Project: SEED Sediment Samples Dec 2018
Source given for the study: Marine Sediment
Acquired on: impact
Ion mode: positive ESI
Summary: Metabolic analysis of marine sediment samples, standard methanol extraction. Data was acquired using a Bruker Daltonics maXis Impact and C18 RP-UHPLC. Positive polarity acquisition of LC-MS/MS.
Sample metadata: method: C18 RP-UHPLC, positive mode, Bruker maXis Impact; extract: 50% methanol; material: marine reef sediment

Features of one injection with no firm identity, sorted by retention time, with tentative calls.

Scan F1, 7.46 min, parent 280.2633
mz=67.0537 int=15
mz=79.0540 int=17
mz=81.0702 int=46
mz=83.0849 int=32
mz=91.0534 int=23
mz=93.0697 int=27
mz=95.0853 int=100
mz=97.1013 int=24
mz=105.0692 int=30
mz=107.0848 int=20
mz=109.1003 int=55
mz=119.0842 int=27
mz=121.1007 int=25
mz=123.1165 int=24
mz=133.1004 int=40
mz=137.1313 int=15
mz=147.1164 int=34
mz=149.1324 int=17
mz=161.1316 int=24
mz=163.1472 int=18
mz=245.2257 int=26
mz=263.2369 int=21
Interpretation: A weak lead: FA 18:2 amide, C18H33NO, [M+H]+.
Fragment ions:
263.2369 C18H31O+ (loss of NH3)
245.2257 C18H29+ (loss of H2O + NH3)
163.1472 C12H19+
149.1324 C11H17+
147.1164 C11H15+
137.1313 C10H17+
133.1004 C10H13+
123.1165 C9H15+
121.1007 C9H13+
119.0842 C9H11+
109.1003 C8H13+
107.0848 C8H11+
105.0692 C8H9+
97.1013 C7H13+
95.0853 C7H11+
93.0697 C7H9+
91.0534 C7H7+
83.0849 C6H11+
81.0702 C6H9+
79.0540 C6H7+
67.0537 C5H7+

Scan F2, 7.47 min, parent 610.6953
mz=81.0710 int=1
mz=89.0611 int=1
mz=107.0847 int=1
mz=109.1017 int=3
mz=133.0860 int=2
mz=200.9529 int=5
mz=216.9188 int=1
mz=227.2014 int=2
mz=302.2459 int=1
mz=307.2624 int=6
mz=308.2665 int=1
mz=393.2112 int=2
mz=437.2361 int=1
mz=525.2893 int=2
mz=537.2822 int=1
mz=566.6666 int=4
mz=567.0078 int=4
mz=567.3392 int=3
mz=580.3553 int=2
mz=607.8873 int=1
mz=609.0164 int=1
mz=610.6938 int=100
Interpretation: By mass alone: 133.0860 C6H13O3+, 107.0847 C8H11+.

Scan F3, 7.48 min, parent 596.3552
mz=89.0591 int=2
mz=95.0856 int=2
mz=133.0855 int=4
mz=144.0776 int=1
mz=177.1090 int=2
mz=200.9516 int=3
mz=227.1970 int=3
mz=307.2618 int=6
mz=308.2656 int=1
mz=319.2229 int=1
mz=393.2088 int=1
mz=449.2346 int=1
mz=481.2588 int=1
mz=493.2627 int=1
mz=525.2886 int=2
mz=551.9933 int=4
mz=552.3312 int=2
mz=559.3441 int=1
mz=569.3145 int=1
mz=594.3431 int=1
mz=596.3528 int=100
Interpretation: By mass alone: 133.0855 C6H13O3+, 95.0856 C7H11+, 89.0591 C4H9O2+.

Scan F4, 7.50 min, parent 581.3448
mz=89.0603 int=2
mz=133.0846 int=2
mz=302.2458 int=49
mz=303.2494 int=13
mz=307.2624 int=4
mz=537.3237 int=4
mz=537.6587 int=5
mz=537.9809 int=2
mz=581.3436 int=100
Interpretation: Ion formula probably C33H54ClO4S+. A better scan would help confirm this.

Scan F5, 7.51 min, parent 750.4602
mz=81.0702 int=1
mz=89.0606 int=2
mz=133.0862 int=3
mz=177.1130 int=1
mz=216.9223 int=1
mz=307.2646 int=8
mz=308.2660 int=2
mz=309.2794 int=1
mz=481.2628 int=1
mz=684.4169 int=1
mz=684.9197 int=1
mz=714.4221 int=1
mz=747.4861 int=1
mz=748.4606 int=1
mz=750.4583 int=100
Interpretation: By mass alone: 133.0862 C6H13O3+, 81.0702 C6H9+.

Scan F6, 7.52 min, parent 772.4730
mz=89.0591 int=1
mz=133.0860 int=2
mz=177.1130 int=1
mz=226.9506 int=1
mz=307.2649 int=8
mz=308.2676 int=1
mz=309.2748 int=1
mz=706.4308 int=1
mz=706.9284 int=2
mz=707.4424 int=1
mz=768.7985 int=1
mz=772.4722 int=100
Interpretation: By mass alone: 133.0860 C6H13O3+, 89.0591 C4H9O2+.

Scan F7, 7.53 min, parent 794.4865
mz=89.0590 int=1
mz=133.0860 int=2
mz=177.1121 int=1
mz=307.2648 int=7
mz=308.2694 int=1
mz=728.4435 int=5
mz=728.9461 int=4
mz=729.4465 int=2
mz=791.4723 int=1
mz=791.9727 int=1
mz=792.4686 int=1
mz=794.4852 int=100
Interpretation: By mass alone: 133.0860 C6H13O3+, 89.0590 C4H9O2+.

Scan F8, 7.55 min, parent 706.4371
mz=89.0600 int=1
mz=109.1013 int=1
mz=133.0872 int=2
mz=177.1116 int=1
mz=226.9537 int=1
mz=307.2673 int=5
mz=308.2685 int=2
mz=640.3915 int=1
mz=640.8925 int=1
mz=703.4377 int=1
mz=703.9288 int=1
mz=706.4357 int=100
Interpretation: By mass alone: 109.1013 C8H13+, 89.0600 C4H9O2+.
